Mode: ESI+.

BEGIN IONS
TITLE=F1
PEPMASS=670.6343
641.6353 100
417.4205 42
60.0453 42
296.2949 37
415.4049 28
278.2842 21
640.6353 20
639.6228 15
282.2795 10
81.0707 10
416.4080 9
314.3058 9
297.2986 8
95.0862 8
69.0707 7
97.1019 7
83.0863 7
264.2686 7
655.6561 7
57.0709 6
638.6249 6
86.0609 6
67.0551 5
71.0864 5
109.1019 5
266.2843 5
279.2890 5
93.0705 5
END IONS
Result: Likely the lipid Cer 41:0;O4 (C41H83NO5, [M+H]+). Confidence 0.85. Observed at 19.9 min.
Peak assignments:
- m/z 314.3058 C19H40NO2+
- m/z 296.2949 C19H38NO+
- m/z 282.2795 C18H36NO+
- m/z 278.2842 C19H36N+
- m/z 266.2843 C18H36N+
- m/z 264.2686 C18H34N+
- m/z 109.1019 C8H13+
- m/z 97.1019 C7H13+
- m/z 95.0862 C7H11+
- m/z 93.0705 C7H9+
- m/z 86.0609 C4H8NO+
- m/z 83.0863 C6H11+
- m/z 81.0707 C6H9+
- m/z 71.0864 C5H11+
- m/z 69.0707 C5H9+
- m/z 67.0551 C5H7+
- m/z 60.0453 C2H6NO+
- m/z 57.0709 C4H9+

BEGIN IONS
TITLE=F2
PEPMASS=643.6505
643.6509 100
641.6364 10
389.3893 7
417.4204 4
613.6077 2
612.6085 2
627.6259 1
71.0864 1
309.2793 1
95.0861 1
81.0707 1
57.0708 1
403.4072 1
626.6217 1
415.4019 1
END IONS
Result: Best ion formula, uncertain: C43H83N2O+. This scan alone may not settle the call. Confidence 0.78. Observed at 19.9 min.
Peak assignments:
- m/z 643.6509 precursor
- m/z 613.6077 C41H77N2O+
- m/z 612.6085 C42H78NO+
- m/z 417.4204 C28H53N2+
- m/z 403.4072 C27H51N2+
- m/z 389.3893 C26H49N2+
- m/z 95.0861 C7H11+
- m/z 81.0707 C6H9+
- m/z 71.0864 C5H11+
- m/z 57.0708 C4H9+

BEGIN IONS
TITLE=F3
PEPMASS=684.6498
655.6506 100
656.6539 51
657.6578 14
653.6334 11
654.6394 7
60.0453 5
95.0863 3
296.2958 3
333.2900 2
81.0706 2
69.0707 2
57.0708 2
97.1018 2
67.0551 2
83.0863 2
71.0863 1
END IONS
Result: A weak lead: Cer 42:0;O4, C42H85NO5, [M+H]+. Confidence 0.68. Observed at 19.9 min.
Peak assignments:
- m/z 654.6394 C41H84NO4+
- m/z 60.0453 C2H6NO+

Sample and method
Species: Theonella swinhoei
MS platform: Q Exactive
Preparation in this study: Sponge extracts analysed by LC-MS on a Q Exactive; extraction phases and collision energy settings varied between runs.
This injection: extract: 3-phase extraction
Data set: Theonella swinhoei (white chemotype)
